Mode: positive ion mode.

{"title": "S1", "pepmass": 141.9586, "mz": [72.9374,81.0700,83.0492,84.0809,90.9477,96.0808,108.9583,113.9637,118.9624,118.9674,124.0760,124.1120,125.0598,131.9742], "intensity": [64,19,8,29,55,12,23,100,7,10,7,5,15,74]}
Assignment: Likely inorganic or metal-containing ion. Confidence 0.80. Retention time: 283 s.

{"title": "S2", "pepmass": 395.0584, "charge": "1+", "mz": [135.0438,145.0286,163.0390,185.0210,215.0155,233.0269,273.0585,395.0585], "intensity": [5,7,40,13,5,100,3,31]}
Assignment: [M+Na]+ of C15H16O11; best candidate, uncertain: 2-O-caffeoylglucaric acid, O=C(C=Cc1ccc(O)c(O)c1)OC(C(=O)O)C(O)C(O)C(O)C(=O)O. Confidence 0.60. Retention time: 284 s.
Peak formulas, by exact mass: 395.0585 = C15H16NaO11+ precursor; 233.0269 = C6H10NaO8+; 215.0155 = C6H8NaO7+; 185.0210 = C9H6NaO3+; 163.0390 = C9H7O3+; 145.0286 = C9H5O2+; 135.0438 = C8H7O2+
Structure candidates for C15H16O11 [M+Na]+, most likely first: 0.60 2-O-caffeoylglucaric acid, O=C(C=Cc1ccc(O)c(O)c1)OC(C(=O)O)C(O)C(O)C(O)C(=O)O; 0.04 O=C(C=Cc1ccc(O)c(O)c1)OC(=O)C(O)C(O)C(O)C(O)C(=O)O; 0.36 none of these

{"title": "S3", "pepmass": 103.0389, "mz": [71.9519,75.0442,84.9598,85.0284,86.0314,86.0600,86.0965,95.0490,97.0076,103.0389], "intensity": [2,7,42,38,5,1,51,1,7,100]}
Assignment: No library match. No formula scored well. Neutral losses: H2O to 85.0284, CO to 75.0442. Fragments with one fitting formula: 85.0284 C4H5O2+, 75.0442 C3H7O2+. Retention time: 279 s.

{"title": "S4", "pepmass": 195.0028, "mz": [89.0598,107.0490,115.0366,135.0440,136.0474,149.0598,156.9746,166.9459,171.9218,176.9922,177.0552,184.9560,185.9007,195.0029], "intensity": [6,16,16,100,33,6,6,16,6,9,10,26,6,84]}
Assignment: Reads as calcium adduct ion (CaC7H9NOS+). Confidence 0.55. Retention time: 281 s.

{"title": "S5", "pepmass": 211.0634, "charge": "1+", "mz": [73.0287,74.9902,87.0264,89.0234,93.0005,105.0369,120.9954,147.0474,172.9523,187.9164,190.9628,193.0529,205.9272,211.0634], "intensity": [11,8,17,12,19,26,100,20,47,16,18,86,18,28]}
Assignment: C7H15O5S+; most likely C7H14O5S as [M+H]+. No structure assigned. Confidence 0.74. Retention time: 283 s.
Peak formulas, by exact mass: 211.0634 = C7H15O5S+ precursor; 193.0529 = C7H13O4S+ (H2O lost); 147.0474 = C6H11O2S+ (CH2O2 + H2O lost); 120.9954 = C3H5O3S+ (C4H10O2 lost); 105.0369 = C4H9OS+; 93.0005 = C2H5O2S+; 89.0234 = C3H5O3+; 87.0264 = C4H7S+; 74.9902 = C2H3OS+; 73.0287 = C3H5O2+

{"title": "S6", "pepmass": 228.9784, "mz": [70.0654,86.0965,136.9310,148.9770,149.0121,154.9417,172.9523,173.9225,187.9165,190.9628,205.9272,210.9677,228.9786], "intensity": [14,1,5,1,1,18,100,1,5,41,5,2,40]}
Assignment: Likely inorganic or metal-containing ion. Confidence 0.80. Retention time: 283 s.

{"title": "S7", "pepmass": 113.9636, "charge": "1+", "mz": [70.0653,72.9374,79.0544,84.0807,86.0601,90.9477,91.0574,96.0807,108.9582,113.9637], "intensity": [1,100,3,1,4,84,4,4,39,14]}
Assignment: Reads as iron adduct ion (FeC2H4NO+). Confidence 0.97. Retention time: 281 s.

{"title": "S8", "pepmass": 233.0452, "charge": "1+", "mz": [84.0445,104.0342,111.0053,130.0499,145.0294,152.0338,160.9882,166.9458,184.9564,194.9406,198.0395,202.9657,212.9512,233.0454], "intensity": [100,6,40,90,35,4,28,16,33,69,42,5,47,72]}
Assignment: Ion formula probably C7H14NaO5S+. Another ion of the same compound would help confirm this. Some main peaks are unassigned, so the spectrum may be mixed. Retention time: 279 s.

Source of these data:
Organism: Solanum lycopersicum
Mass spectrometer: Q Exactive
Sample: extract: methanol-water (1:1); method: Scherzo column, positive ESI, Q Exactive; time: 3 days post planting; material: Seedling
Project: Tomato Endophyte Positive Mode
Tags: Tomato, Endophyte
